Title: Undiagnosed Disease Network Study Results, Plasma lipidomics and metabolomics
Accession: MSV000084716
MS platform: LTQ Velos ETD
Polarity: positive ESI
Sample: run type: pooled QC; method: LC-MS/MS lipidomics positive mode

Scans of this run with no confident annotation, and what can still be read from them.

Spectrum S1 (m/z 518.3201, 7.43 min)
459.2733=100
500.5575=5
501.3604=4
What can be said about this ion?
Ion formula C24H50NNaO7P+; adduct and structure open. A better scan would help confirm this.

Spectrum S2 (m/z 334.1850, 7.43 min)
97.0642=100 [C6H9O+]
215.1278=84 [C11H19O4+ loss of C4H9NO3]
101.0592=59 [C5H9O2+]
113.0594=54 [C6H9O2+]
115.0751=46 [C6H11O2+]
99.0431=42 [C5H7O2+]
131.0696=42 [C6H11O3+]
169.0861=40 [C9H13O3+ loss of C6H15NO4]
123.0807=32 [C8H11O+]
109.0640=31 [C7H9O+]
Best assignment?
Ion C15H28NO7+, likely [M+NH4]+ of C15H24O7; structure open. A better scan would help confirm this. (p = 0.74)

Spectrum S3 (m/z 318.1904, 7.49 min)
99.0436=100 [C5H7O2+]
97.0642=39 [C6H9O+]
157.0854=37 [C8H13O3+ loss of C7H15NO3]
115.0750=33 [C6H11O2+]
318.1857=17
101.0592=14 [C5H9O2+]
113.0592=8 [C6H9O2+]
123.0803=8 [C8H11O+ loss of C7H17NO5]
141.0905=7 [C8H13O2+ loss of C7H15NO4]
127.0750=6 [C7H11O2+ loss of C8H17NO4]
Annotation?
Ion C15H28NO6+, likely [M+NH4]+ of C15H24O6; structure open. (p = 0.87).
Structure candidates for C15H24O6 [M+NH4]+, most likely first: CC=COC1C(C2COC(C)(C)O2)OC2OC(C)(C)OC21 0.11; something else 0.89

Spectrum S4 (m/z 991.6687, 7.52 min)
496.4191=100
599.4990=40 [C34H67N2O6+]
478.4051=17
497.2365=10
510.4232=7
600.4396=4
What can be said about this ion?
Ion formula C48H101N2O14P2+; adduct and structure open. A better scan would help confirm this. (p = 0.96)

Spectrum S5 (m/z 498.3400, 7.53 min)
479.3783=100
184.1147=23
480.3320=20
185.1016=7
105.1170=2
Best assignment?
Ion formula probably C27H48NO7+. A better scan would help confirm this. Much of the strong signal is not assigned to this ion.

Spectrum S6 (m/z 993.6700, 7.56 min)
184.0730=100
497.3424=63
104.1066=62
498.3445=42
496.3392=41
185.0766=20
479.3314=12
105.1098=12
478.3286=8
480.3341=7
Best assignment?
Ion formula probably C48H101N2O14P2+. What was isolated is the M+2 isotope of that ion. (p = 0.60)

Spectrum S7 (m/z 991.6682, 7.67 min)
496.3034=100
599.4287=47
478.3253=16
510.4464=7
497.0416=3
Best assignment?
Ion formula C48H101N2O14P2+; adduct and structure open. A better scan would help confirm this. (p = 0.97)

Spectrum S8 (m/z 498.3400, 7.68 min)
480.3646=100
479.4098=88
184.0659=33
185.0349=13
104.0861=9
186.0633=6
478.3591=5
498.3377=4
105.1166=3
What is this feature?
Ion formula probably C27H48NO7+. A better scan would help confirm this. Much of the strong signal is not assigned to this ion.

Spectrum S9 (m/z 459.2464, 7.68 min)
459.2474=100 [C21H41NaO7P+ (precursor)]
146.9815=23 [C2H5NaO4P+]
313.2732=18 [C19H37O3+ loss of C2H4NaO4P]
415.2203=3 [C19H37NaO6P+ loss of C2H4O]
176.9920=1
335.2545=1
Best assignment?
[M+Na]+ of C21H41O7P; a weak lead is C=COP(=O)(O)OCC(O)COC(=O)CCCCCCCCCCCCCCC or something close to it. Class: Glycerophospholipids. (p = 0.51).
Structure candidates for C21H41O7P [M+Na]+, most likely first: C=COP(=O)(O)OCC(O)COC(=O)CCCCCCCCCCCCCCC 0.25; CCCCCCCCCCCCCCCC(=O)OCC(O)COP1(=O)OCCO1 (in silico) 0.10; something else 0.65

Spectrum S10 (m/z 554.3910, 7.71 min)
104.1065=100 [C5H14NO+]
494.3121=80
495.3264=80
255.2313=54 [C16H31O2+]
495.2668=40
184.0732=32 [C5H15NO4P+]
105.1100=22
163.0147=22 [C5H8O4P+]
181.0248=14
124.9989=11
What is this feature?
Ion formula probably C26H57N3O7P+. A better scan would help confirm this. (p = 0.68)

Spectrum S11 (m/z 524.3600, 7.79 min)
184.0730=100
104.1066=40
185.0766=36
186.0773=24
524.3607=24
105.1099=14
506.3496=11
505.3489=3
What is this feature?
Ion formula C26H53NO7P+; adduct and structure open. What was isolated is the M+2 isotope of that ion. (p = 0.96)

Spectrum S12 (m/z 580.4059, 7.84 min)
184.0733=100 [C5H15NO4P+]
104.1063=98 [C5H14NO+]
393.0832=62
525.1805=54
522.3529=47 [C26H53NO7P+ loss of C2H6N2]
316.0218=34
99.0438=32 [C5H7O2+]
524.2467=31
97.0644=30 [C6H9O+]
337.0221=25
Best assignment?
Ion formula probably C28H59N3O7P+. A better scan would help confirm this. (p = 0.72)

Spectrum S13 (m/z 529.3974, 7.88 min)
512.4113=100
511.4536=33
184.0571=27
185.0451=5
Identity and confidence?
Ion formula probably C32H53N2O4+. A better scan would help confirm this. Much of the strong signal is not assigned to this ion.

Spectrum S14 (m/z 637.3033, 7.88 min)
581.2425=100 [C29H43O8P2+ loss of C4H8]
525.1805=45 [C25H35O8P2+ loss of C8H16]
582.2464=31
393.0863=23 [C15H23O8P2+]
637.3058=14 [C33H51O8P2+ (precursor)]
526.1838=12
337.0237=10 [C11H15O8P2+]
469.1180=6 [C21H27O8P2+ loss of C12H24]
394.0895=3
147.1170=2
Annotation?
Ion formula probably C33H51O8P2+. (p = 0.58).
Structure candidates for C33H50O8P2 [M+H]+, most likely first: CC(C)(C)c1ccc(OP2(=O)OCC3(CO2)COP(=O)(Oc2ccc(C(C)(C)C)cc2C(C)(C)C)OC3)c(C(C)(C)C)c1 0.47; something else 0.53

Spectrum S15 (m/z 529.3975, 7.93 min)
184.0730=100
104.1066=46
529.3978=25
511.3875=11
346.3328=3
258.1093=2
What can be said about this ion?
Formula candidates: C32H53N2O4+ 0.80; C25H58N2O7P+ 0.18. The first would be C32H52N2O4 as [M+H]+. If C32H53N2O4+: assigned ions: 511.3875 C32H51N2O3+, 104.1066 C5H14NO+. Losses from the precursor: H2O to 511.3875.

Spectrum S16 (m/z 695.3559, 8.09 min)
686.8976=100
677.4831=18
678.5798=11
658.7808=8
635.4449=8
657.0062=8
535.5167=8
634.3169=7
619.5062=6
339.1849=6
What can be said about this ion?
Ion formula probably C35H57N2O8P2+. Another ion of the same compound would help confirm this. Much of the strong signal is not assigned to this ion.

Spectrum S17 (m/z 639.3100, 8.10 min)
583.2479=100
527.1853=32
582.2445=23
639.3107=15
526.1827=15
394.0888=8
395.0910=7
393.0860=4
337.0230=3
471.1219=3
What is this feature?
Formula candidates: C31H47N2O12+ 0.13. Losses from the precursor: C4H8 to 583.2479.

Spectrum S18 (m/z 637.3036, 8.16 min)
581.2414=100 [C29H43O8P2+ loss of C4H8]
525.1794=37 [C25H35O8P2+ loss of C8H16]
393.0855=16 [C15H23O8P2+]
637.3045=13 [C33H51O8P2+ (precursor)]
337.0230=6 [C11H15O8P2+]
469.1171=4 [C21H27O8P2+ loss of C12H24]
What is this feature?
Ion formula probably C33H51O8P2+. Another ion of the same compound would help confirm this. (p = 0.67)

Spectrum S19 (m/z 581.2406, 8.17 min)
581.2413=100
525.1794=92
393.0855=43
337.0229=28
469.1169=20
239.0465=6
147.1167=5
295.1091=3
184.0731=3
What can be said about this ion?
Formula candidates: C29H43O8P2+ 0.19. Losses from the precursor: C4H8 to 525.1794.

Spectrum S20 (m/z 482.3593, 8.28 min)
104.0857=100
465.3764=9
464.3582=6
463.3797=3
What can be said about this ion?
Ion formula C24H53NO6P+; adduct and structure open. A better scan would help confirm this. Much of the strong signal is not assigned to this ion.

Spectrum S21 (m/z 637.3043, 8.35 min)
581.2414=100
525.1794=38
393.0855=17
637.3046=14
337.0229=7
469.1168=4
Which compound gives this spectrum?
Formula candidates: C29H49O15+ 0.89. The first would be C29H48O15 as [M+H]+. If C29H49O15+: main product ions: 581.2414 C25H41O15+, 525.1794 C21H33O15+, 469.1168 C17H25O15+, 393.0855 C11H21O15+, 337.0229 C7H13O15+. Losses from the precursor: C4H8 to 581.2414.

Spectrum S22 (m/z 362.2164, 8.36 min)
303.2158=100 [C16H31O5+ loss of CHNO2]
99.0436=42 [C5H7O2+]
97.0644=31 [C6H9O+]
113.0595=25 [C6H9O2+]
321.2262=22
101.0592=21 [C5H9O2+]
115.0751=16 [C6H11O2+]
111.0804=14 [C7H11O+]
123.0800=13 [C8H11O+]
157.0856=9 [C8H13O3+]
What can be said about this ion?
Ion C17H32NO7+, likely [M+NH4]+ of C17H28O7; structure open. A better scan would help confirm this. (p = 0.75)

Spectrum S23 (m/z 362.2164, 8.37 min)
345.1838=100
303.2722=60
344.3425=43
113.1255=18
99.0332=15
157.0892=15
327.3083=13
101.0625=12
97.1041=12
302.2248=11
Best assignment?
Ion formula C17H32NO7+; adduct and structure open. A better scan would help confirm this.

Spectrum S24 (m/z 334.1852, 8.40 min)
97.0643=100 [C6H9O+]
113.0593=84 [C6H9O2+]
101.0592=77 [C5H9O2+]
99.0435=72 [C5H7O2+]
215.1276=72 [C11H19O4+ loss of C4H9NO3]
131.0698=47 [C6H11O3+]
109.0651=47 [C7H9O+]
123.0796=44 [C8H11O+]
115.0746=43 [C6H11O2+]
169.0854=43 [C9H13O3+ loss of C6H15NO4]
What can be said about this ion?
Ion formula probably C15H28NO7+. The call may need more than this one scan. (p = 0.79)

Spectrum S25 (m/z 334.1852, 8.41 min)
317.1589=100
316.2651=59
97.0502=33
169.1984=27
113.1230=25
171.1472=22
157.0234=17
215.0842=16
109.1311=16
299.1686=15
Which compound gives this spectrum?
Losses from the precursor: NH3 to 317.1589. Small ions: 97.0502 C3H5N4+.

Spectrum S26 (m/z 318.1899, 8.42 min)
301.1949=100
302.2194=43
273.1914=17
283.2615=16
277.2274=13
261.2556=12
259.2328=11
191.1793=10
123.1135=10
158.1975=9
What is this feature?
Ion formula probably C15H28NO6+. A better scan would help confirm this. Much of the strong signal is not assigned to this ion.

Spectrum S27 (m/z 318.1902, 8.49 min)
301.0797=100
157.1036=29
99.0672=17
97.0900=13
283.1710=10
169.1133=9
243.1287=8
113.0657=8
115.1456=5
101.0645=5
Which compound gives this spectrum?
Ion formula C15H28NO6+; adduct and structure open. A better scan would help confirm this. Much of the strong signal is not assigned to this ion.

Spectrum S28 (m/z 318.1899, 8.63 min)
99.0437=100 [C5H7O2+]
157.0857=45 [C8H13O3+ loss of C7H15NO3]
97.0644=37 [C6H9O+]
115.0751=36 [C6H11O2+]
101.0593=14 [C5H9O2+]
113.0593=13 [C6H9O2+]
123.0801=9 [C8H11O+ loss of C7H17NO5]
141.0911=8 [C8H13O2+ loss of C7H15NO4]
137.0958=5 [C9H13O+ loss of C6H15NO5]
145.0490=5 [C6H9O4+ loss of C9H19NO2]
Identity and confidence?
Ion C15H28NO6+, likely [M+NH4]+ of C15H24O6; structure open. (p = 0.88).
Structure candidates for C15H24O6 [M+NH4]+, most likely first: CC=COC1C(C2COC(C)(C)O2)OC2OC(C)(C)OC21 0.11; something else 0.89

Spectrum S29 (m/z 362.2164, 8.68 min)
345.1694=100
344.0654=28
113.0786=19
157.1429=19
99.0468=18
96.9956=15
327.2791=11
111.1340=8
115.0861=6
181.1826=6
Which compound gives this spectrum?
Ion formula C17H32NO7+; adduct and structure open. A better scan would help confirm this.

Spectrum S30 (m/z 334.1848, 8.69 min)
97.0644=100 [C6H9O+]
101.0593=69 [C5H9O2+]
99.0435=62 [C5H7O2+]
115.0748=55 [C6H11O2+]
131.0699=49 [C6H11O3+]
113.0596=48 [C6H9O2+]
215.1278=47 [C11H19O4+ loss of C4H9NO3]
169.0858=39 [C9H13O3+ loss of C6H15NO4]
316.1904=36
123.0797=36 [C8H11O+]
What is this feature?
Ion formula probably C15H28NO7+. The call may need more than this one scan. (p = 0.80)

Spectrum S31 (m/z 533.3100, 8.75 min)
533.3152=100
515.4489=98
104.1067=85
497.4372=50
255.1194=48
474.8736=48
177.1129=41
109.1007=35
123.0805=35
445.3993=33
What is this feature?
Small ions: 123.0805 C8H11O+, 109.1007 C8H13+, 104.1067 C5H14NO+. Possible markers: 104.1067 (choline).

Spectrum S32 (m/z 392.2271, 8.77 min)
97.0644=100 [C6H9O+]
99.0437=96 [C5H7O2+]
95.0852=90 [C7H11+]
109.1009=73 [C8H13+]
123.1168=67 [C9H15+]
113.0595=56 [C6H9O2+]
115.0748=55 [C6H11O2+]
101.0594=42 [C5H9O2+]
293.2475=42
137.1322=40 [C10H17+]
Which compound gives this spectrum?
Ion formula probably C18H34NO8+. A better scan would help confirm this. (p = 0.77)

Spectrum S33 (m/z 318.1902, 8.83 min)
99.0436=100 [C5H7O2+]
97.0644=47 [C6H9O+]
115.0750=33 [C6H11O2+]
157.0856=29 [C8H13O3+ loss of C7H15NO3]
101.0593=15 [C5H9O2+]
113.0594=10 [C6H9O2+]
141.0905=8 [C8H13O2+ loss of C7H15NO4]
123.0800=7 [C8H11O+ loss of C7H17NO5]
111.0439=7 [C6H7O2+]
169.0861=7 [C9H13O3+ loss of C6H15NO3]
Identity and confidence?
Ion C15H28NO6+, likely [M+NH4]+ of C15H24O6; structure open. (p = 0.88).
Structure candidates for C15H24O6 [M+NH4]+, most likely first: CC=COC1C(C2COC(C)(C)O2)OC2OC(C)(C)OC21 0.11; something else 0.89

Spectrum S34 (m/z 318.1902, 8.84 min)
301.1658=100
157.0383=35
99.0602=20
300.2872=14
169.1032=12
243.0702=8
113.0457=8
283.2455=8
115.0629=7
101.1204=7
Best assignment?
Ion formula C15H28NO6+; adduct and structure open. A better scan would help confirm this.
